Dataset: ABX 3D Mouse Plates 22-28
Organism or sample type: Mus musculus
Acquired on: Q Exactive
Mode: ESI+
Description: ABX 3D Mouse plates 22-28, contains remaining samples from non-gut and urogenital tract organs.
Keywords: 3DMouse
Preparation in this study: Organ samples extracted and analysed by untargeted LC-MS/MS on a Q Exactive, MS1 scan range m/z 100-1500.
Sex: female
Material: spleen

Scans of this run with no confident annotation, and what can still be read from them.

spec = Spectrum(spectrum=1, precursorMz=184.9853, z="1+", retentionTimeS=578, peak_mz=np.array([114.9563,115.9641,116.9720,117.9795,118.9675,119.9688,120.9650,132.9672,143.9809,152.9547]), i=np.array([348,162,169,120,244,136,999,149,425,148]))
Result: Reads as inorganic or metal-containing ion. Estimated probability 0.80.

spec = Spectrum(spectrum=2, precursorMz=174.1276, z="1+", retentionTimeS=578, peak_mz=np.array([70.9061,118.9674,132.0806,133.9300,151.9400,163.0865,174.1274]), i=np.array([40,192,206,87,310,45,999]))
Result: Best ion formula, uncertain: C12H16N+. A better scan would help confirm this.

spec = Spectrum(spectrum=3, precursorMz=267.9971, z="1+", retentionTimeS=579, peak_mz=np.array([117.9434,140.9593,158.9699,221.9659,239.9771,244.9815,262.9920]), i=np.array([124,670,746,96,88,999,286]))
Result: Reads as inorganic or metal-containing ion. Estimated probability 0.80.

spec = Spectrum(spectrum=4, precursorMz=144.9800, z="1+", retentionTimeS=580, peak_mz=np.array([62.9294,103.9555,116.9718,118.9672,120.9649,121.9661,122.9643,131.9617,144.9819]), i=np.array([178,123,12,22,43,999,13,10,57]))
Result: Reads as inorganic or metal-containing ion. Estimated probability 0.80.

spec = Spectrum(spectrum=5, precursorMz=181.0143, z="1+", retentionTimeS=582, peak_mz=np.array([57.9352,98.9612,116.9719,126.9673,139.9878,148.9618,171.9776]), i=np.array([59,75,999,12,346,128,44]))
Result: Reads as inorganic or metal-containing ion. Estimated probability 0.80.

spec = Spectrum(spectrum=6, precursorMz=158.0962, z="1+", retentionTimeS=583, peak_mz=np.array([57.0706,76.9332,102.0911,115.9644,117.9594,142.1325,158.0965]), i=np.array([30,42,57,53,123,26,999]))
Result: Reads as inorganic or metal-containing ion. A better scan would help confirm this. Estimated probability 0.78.

spec = Spectrum(spectrum=7, precursorMz=932.7893, z="1+", retentionTimeS=583, peak_mz=np.array([55.0547,67.0545,69.0701,81.0700,83.0856,93.0700,95.0855,109.1012,121.1012,293.2117]), i=np.array([338,888,712,999,540,534,938,563,466,321]), ion=["C4H7+","C5H7+","C5H9+","C6H9+","C6H11+","C7H9+","C7H11+","C8H13+","C9H13+","C18H29O3+"])
Result: Best ion formula, uncertain: C57H106NO8+.

spec = Spectrum(spectrum=8, precursorMz=906.7741, z="1+", retentionTimeS=586, peak_mz=np.array([57.0704,67.0546,69.0702,71.0858,81.0701,83.0857,93.0699,95.0856,109.1012,121.1014]), i=np.array([449,719,520,427,999,489,368,932,647,394]), ion=["C4H9+","C5H7+","C5H9+","C5H11+","C6H9+","C6H11+","C7H9+","C7H11+","C8H13+","C9H13+"])
Result: Best ion formula, uncertain: C55H104NO8+.
